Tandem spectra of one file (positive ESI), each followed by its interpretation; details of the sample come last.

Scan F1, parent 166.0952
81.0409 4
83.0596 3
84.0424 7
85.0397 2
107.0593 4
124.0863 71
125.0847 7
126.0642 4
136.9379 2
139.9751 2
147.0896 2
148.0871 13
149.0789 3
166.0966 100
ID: Likely formula C8H11N3O ([M+H]+, ion C8H12N3O+). Estimated probability 0.86. Observed at 564 s.
Candidates for C8H11N3O [M+H]+, with the chance of each: 8% CC(=O)Nc1ccc(C)c(N)n1 (in silico) | 4% CC(=O)Nc1cc(C)cc(N)n1 (in silico) | 3% CC(=O)Nc1nc(N)ccc1C (in silico) | 85% something else
Peak assignments: 83.0596 C4H7N2+ loss of C4H5NO | 107.0593 C6H7N2+ loss of C2H5NO | 124.0863 C6H10N3+ loss of C2H2O | 148.0871 C8H10N3+ loss of H2O | 166.0966 C8H12N3O+ precursor

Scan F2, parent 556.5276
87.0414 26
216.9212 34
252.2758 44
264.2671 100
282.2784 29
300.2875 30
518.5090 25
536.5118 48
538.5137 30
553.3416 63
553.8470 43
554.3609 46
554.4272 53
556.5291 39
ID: Tentatively the lipid Cer 34:0;O3 (C34H69NO4, [M+H]+). Much of the strong signal is not assigned to this ion. Observed at 564 s.

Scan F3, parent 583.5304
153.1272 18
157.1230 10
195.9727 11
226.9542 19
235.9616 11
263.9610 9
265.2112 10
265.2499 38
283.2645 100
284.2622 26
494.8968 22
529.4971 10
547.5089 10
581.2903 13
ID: Ion formula probably C36H71O5+. Observed at 565 s.

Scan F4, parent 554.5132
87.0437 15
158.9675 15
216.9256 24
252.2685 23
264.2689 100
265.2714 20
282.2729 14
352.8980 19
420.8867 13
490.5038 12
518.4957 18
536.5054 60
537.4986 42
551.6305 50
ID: Probably Cer 34:1;O3, C34H67NO4, as [M+H]+. Estimated probability 0.76. Observed at 566 s.
Peak assignments: 87.0437 C4H7O2+ | 252.2685 C17H34N+ | 264.2689 C18H34N+ | 518.4957 C34H64NO2+ loss of 2 H2O | 536.5054 C34H66NO3+ loss of H2O

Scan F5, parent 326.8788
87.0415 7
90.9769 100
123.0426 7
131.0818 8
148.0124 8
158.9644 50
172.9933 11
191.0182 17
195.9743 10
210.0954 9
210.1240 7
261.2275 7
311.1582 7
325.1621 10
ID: Ion formula probably C5H2ClKN4NaO3S2+. This ion alone may not settle the call. Much of the strong signal is not assigned to this ion. Observed at 568 s.

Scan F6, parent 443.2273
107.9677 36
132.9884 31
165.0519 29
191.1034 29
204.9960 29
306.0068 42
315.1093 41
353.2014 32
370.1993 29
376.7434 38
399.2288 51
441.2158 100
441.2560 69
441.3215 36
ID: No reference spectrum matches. No confident formula. Observed at 569 s.

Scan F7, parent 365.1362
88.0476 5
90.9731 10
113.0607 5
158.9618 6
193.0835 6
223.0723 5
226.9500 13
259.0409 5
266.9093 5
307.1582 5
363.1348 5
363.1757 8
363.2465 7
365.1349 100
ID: Ion formula probably C20H22NaO5+. This scan alone may not settle the call. Observed at 570 s.

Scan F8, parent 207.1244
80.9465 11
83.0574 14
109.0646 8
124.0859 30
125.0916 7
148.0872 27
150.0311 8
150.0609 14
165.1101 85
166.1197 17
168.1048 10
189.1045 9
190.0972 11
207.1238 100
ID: Composition C10H15N4O+; not identified further. This scan alone may not settle the call. Observed at 570 s.

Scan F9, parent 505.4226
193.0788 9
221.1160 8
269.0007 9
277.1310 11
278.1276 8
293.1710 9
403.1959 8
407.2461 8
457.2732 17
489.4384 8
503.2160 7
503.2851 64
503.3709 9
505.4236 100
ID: Composition C30H58NaO4+; not identified further. This ion alone may not settle the call. Observed at 571 s.

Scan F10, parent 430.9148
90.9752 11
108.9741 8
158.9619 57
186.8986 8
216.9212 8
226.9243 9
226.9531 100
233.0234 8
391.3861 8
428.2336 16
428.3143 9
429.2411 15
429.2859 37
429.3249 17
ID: Likely inorganic or metal-containing ion. This scan alone may not settle the call. Estimated probability 0.70. Observed at 574 s.

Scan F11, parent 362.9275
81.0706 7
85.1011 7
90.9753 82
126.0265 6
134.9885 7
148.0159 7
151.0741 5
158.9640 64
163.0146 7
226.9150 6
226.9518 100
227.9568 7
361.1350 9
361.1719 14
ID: Likely inorganic or metal-containing ion. Estimated probability 0.80. Observed at 576 s.

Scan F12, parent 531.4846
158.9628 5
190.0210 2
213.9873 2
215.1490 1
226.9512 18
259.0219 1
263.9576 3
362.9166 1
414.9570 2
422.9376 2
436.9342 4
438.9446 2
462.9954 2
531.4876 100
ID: Composition C32H64N2NaO2+; not identified further. This ion alone may not settle the call. Observed at 577 s.

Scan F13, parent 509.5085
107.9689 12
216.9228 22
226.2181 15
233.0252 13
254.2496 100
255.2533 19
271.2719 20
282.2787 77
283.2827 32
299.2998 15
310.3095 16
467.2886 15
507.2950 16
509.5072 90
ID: Ion formula probably C32H65N2O2+. This scan alone may not settle the call. Estimated probability 0.64. Observed at 577 s.
Candidates for C32H64N2O2 [M+H]+, with the chance of each: 42% N-[2-(tetradecanoylamino)ethyl]hexadecanamide, CCCCCCCCCCCCCCCC(=O)NCCNC(=O)CCCCCCCCCCCCC | 58% something else
Peak assignments: 226.2181 C14H28NO+ | 254.2496 C16H32NO+ | 282.2787 C18H36NO+ | 310.3095 C20H40NO+ | 509.5072 C32H65N2O2+ precursor

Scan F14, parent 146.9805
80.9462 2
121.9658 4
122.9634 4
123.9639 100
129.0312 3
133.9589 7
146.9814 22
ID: Likely inorganic or metal-containing ion. Estimated probability 0.80. Observed at 582 s.

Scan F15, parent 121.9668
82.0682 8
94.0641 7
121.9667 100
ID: Likely inorganic or metal-containing ion. This scan alone may not settle the call. Estimated probability 0.51. Observed at 584 s.

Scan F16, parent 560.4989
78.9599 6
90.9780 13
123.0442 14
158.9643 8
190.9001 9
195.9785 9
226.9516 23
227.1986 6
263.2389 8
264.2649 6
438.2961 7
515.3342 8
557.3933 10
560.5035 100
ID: Composition C34H67NNaO3+; not identified further. This ion alone may not settle the call. Observed at 585 s.

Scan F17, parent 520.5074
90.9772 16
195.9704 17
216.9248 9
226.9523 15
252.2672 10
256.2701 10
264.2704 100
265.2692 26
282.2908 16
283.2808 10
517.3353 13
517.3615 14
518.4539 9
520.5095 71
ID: Ion formula probably C34H66NO2+. Likely class: Sphingolipids. Estimated probability 0.89. Observed at 587 s.
Peak assignments: 252.2672 C17H34N+ | 264.2704 C18H34N+ | 520.5095 C34H66NO2+ precursor

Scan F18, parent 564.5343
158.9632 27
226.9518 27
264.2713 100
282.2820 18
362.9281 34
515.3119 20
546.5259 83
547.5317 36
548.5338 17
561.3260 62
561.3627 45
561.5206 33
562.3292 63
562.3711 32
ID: Ion formula probably C36H70NO3+. Much of the strong signal is not assigned to this ion. Observed at 589 s.

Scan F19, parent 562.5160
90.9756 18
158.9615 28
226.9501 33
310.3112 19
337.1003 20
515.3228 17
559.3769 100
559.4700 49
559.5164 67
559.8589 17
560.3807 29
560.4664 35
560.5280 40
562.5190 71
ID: Ion formula probably C36H68NO3+. This scan alone may not settle the call. Much of the strong signal is not assigned to this ion. Observed at 603 s.

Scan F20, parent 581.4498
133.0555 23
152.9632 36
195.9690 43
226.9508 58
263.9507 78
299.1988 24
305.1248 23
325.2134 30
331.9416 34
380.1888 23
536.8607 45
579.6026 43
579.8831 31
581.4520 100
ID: Ion formula probably C36H62NaO4+. This scan alone may not settle the call. Much of the strong signal is not assigned to this ion. Observed at 604 s.

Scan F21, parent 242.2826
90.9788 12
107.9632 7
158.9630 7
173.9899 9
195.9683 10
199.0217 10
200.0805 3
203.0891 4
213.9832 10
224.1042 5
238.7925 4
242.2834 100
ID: Ion formula probably C16H36N+. This scan alone may not settle the call. Observed at 605 s.

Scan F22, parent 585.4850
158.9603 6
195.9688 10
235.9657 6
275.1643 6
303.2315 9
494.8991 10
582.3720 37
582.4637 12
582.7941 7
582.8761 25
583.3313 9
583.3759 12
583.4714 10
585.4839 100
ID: Composition C36H66NaO4+; not identified further. This scan alone may not settle the call. Observed at 605 s.

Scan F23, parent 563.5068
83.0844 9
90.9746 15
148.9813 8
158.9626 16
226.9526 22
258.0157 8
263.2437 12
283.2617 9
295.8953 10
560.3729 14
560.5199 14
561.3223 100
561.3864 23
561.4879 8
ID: Ion formula probably C36H67O4+. This scan alone may not settle the call. Much of the strong signal is not assigned to this ion. Observed at 606 s.

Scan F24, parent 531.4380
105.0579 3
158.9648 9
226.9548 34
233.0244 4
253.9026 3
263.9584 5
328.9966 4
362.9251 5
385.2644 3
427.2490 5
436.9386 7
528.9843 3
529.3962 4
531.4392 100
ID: Ion formula probably C32H60NaO4+. This ion alone may not settle the call. Observed at 610 s.

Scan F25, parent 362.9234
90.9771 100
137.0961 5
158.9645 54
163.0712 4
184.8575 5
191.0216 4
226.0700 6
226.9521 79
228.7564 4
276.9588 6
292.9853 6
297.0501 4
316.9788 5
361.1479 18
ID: Likely inorganic or metal-containing ion. Estimated probability 0.80. Observed at 611 s.

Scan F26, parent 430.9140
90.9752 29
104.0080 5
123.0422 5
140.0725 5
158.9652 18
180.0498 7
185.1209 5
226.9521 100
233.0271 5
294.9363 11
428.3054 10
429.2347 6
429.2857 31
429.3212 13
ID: Likely inorganic or metal-containing ion. This scan alone may not settle the call. Estimated probability 0.73. Observed at 614 s.

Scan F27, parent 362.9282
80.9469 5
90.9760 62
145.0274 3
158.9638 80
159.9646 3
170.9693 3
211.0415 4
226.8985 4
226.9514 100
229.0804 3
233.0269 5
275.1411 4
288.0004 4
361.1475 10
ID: Likely inorganic or metal-containing ion. Estimated probability 0.80. Observed at 616 s.

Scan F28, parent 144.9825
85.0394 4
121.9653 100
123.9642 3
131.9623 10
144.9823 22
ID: Likely inorganic or metal-containing ion. Estimated probability 0.80. Observed at 616 s.

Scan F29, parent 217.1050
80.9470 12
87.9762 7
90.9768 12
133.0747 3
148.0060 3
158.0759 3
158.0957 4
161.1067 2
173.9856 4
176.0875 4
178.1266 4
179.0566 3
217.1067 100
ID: Likely inorganic or metal-containing ion. This scan alone may not settle the call. Estimated probability 0.78. Observed at 620 s.

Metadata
Sample origin: Homo sapiens
Acquired on: impact
Method: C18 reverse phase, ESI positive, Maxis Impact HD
Extract: ethanol-water (9:1)
Clinical group: healthy
Time: day 6
Material: feces
Study: Malawi Legume Study
Repository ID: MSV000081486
